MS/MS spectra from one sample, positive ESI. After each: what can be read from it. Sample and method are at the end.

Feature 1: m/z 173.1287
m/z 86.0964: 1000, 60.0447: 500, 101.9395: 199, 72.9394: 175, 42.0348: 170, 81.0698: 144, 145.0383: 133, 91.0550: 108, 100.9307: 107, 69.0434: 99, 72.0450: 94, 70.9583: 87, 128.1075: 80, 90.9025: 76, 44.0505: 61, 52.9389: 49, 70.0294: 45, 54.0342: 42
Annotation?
Ion formula C8H17N2O2+; adduct and structure open. A better scan would help confirm this.
Peaks:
  m/z 42.0348 C2H4N+ (C6H13NO2 lost)
  m/z 44.0505 C2H6N+ (C6H11NO2 lost)
  m/z 54.0342 C3H4N+ (C5H13NO2 lost)
  m/z 60.0447 C2H6NO+ (C6H11NO lost)
  m/z 69.0434 C3H5N2+ (C5H12O2 lost)
  m/z 70.0294 C3H4NO+ (C5H13NO lost)
  m/z 72.0450 C3H6NO+ (C5H11NO lost)
  m/z 81.0698 C6H9+ (C2H8N2O2 lost)
  m/z 86.0964 C5H12N+ (C3H5NO2 lost)
  m/z 91.0550 C7H7+ (CH10N2O2 lost)
  m/z 128.1075 C7H14NO+ (CH3NO lost)

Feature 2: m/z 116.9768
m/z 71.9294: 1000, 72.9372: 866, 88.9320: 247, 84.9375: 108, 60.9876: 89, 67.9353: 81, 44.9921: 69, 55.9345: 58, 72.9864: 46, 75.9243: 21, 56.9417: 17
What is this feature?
Likely inorganic or metal-containing ion.

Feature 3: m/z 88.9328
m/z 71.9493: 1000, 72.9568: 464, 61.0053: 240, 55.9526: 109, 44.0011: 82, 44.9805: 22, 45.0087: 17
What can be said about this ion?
Likely inorganic or metal-containing ion.

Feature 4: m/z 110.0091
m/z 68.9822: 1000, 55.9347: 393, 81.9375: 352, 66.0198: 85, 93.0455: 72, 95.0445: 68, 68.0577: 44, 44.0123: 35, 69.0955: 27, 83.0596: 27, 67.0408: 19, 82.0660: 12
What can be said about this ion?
Likely inorganic or metal-containing ion.

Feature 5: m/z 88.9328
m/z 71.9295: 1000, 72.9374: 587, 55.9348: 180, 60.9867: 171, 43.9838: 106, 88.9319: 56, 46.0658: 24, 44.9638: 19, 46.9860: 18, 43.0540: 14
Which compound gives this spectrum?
Likely inorganic or metal-containing ion.

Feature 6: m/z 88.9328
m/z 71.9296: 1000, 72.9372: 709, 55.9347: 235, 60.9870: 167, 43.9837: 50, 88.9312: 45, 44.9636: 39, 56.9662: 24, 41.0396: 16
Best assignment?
Likely inorganic or metal-containing ion.

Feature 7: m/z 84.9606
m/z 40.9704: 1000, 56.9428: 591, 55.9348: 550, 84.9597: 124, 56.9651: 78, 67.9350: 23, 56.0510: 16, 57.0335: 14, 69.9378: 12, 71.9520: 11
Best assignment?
Likely inorganic or metal-containing ion.

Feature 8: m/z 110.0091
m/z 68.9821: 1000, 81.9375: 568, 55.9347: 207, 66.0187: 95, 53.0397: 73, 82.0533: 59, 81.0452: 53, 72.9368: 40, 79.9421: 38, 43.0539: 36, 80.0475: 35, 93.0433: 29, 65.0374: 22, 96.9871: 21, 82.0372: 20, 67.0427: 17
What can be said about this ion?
Likely inorganic or metal-containing ion.

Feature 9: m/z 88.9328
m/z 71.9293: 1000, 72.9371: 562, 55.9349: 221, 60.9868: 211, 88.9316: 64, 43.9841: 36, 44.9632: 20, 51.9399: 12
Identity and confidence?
Likely inorganic or metal-containing ion.

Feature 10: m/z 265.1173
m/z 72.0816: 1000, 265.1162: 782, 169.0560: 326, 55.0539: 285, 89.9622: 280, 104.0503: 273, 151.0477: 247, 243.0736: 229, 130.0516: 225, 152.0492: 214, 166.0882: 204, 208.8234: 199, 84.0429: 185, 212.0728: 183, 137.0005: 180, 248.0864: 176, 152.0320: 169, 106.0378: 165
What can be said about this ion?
Tentative composition C13H17N2O4+. The call may need more than this one scan.

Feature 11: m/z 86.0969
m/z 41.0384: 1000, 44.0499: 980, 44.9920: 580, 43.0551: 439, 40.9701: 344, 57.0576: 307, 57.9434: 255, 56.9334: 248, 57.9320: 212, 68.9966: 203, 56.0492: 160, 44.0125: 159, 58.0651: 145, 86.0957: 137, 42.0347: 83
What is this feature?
Tentative composition C5H12N+.
Peaks:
  m/z 41.0384 C3H5+ (C2H7N lost)
  m/z 42.0347 C2H4N+ (C3H8 lost)
  m/z 43.0551 C3H7+ (C2H5N lost)
  m/z 44.0499 C2H6N+ (C3H6 lost)
  m/z 56.0492 C3H6N+ (C2H6 lost)
  m/z 58.0651 C3H8N+ (C2H4 lost)
  m/z 86.0957 C5H12N+ precursor

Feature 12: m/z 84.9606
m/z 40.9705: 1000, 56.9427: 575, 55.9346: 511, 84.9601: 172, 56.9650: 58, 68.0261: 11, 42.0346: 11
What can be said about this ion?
Likely inorganic or metal-containing ion.

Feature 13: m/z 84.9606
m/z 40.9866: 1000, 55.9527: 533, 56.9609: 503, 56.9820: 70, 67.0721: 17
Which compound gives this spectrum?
Likely inorganic or metal-containing ion.

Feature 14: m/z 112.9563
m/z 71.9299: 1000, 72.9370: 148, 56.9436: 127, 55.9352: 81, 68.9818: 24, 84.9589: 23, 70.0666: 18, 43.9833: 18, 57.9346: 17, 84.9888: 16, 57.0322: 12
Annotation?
Likely inorganic or metal-containing ion.

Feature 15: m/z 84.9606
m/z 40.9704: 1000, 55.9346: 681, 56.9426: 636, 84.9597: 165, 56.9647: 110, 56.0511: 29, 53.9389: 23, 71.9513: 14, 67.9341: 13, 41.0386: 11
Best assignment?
Likely inorganic or metal-containing ion.

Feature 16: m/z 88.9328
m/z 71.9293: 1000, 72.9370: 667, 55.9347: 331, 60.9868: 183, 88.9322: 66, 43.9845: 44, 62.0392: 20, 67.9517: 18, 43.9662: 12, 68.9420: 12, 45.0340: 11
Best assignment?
Likely inorganic or metal-containing ion.

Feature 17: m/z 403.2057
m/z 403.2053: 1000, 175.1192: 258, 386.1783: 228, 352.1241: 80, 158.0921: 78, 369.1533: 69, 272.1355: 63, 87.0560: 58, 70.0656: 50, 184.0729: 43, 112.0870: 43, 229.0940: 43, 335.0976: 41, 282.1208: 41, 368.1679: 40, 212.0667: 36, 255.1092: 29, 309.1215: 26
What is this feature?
[M+H]+ of C14H26N8O6; a weak lead is Asn-Asn-Arg, NC(=O)CC(N)C(=O)NC(CC(N)=O)C(=O)NC(CCCN=C(N)N)C(=O)O or something close to it. Class: Polypeptides.
Peaks:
  m/z 70.0656 C4H8N+
  m/z 87.0560 C3H7N2O+
  m/z 112.0870 C5H10N3+
  m/z 158.0921 C6H12N3O2+
  m/z 175.1192 C6H15N4O2+
  m/z 229.0940 C8H13N4O4+ (C6H14N4O2 lost)
  m/z 272.1355 C10H18N5O4+ (C4H9N3O2 lost)
  m/z 282.1208 C11H16N5O4+ (C3H11N3O2 lost)
  m/z 368.1679 C14H22N7O5+ (H2O + NH3 lost)
  m/z 386.1783 C14H24N7O6+ (NH3 lost)
  m/z 403.2053 C14H27N8O6+ precursor
Structure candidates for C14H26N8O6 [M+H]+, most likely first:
  Asn-Asn-Arg, NC(=O)CC(N)C(=O)NC(CC(N)=O)C(=O)NC(CCCN=C(N)N)C(=O)O: 59%
  other: 41%

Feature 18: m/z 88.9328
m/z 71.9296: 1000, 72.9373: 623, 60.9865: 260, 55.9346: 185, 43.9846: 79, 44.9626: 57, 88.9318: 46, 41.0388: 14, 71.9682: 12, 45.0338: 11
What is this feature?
Likely inorganic or metal-containing ion.

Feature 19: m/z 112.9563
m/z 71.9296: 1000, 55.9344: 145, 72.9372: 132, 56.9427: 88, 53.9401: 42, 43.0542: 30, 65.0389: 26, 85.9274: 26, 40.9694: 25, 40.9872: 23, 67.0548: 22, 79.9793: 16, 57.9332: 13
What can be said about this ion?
Likely inorganic or metal-containing ion.

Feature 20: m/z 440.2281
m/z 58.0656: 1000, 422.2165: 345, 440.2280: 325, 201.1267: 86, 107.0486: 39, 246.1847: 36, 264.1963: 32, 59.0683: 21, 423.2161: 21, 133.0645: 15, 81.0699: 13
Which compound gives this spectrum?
[M+H]+ of C22H33NO8; a weak lead is CN(C)CC(c1ccc(OC2OC(C(=O)O)C(O)C(O)C2O)cc1)C1(O)CCCCC1 or something close to it. Class: Organooxygen compounds.
Peaks:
  m/z 58.0656 C3H8N+
  m/z 201.1267 C14H17O+
  m/z 422.2165 C22H32NO7+ (H2O lost)
  m/z 440.2280 C22H34NO8+ precursor
Structure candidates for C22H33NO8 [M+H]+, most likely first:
  CN(C)CC(c1ccc(OC2OC(C(=O)O)C(O)C(O)C2O)cc1)C1(O)CCCCC1: 68%
  other: 32%

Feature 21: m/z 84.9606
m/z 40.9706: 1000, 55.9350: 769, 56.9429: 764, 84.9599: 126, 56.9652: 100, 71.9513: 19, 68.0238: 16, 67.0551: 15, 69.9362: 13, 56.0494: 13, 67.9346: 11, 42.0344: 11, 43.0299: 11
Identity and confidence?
Likely inorganic or metal-containing ion.

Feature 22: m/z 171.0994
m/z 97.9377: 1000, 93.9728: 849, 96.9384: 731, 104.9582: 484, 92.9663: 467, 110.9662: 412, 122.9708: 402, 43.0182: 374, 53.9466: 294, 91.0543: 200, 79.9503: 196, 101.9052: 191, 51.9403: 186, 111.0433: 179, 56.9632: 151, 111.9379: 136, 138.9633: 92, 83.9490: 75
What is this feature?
Unassigned.

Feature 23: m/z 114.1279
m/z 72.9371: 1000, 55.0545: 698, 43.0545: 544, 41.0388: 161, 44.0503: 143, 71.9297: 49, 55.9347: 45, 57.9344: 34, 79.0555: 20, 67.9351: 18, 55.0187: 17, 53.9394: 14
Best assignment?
Likely formula C7H15N ([M+H]+, ion C7H16N+).
Peaks:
  m/z 41.0388 C3H5+ (C4H11N lost)
  m/z 43.0545 C3H7+ (C4H9N lost)
  m/z 44.0503 C2H6N+ (C5H10 lost)
  m/z 55.0545 C4H7+ (C3H9N lost)

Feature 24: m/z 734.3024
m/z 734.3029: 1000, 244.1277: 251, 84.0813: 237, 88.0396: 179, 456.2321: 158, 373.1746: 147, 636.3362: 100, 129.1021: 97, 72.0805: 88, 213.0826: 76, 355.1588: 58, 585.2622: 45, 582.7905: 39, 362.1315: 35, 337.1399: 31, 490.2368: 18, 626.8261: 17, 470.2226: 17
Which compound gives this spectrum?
Likely formula C29H47N7O13S ([M+H]+, ion C29H48N7O13S+). A better scan would help confirm this.
Peaks:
  m/z 72.0805 C4H10N+
  m/z 84.0813 C5H10N+
  m/z 88.0396 C3H6NO2+
  m/z 129.1021 C6H13N2O+
  m/z 213.0826 C4H13N4O6+
  m/z 244.1277 C10H18N3O4+
  m/z 636.3362 C29H46N7O9+ (H2O4S lost)
  m/z 734.3029 C29H48N7O13S+ precursor

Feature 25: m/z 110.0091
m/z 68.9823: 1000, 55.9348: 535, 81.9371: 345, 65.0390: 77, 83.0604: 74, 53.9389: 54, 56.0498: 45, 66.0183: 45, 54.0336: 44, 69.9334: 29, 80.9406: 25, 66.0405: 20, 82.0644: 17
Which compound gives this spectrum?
Likely inorganic or metal-containing ion.

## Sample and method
Sample origin: Homo sapiens
Mass spectrometer: 6545 Q-TOF LC/MS
Dose: 25 uL injection
Study: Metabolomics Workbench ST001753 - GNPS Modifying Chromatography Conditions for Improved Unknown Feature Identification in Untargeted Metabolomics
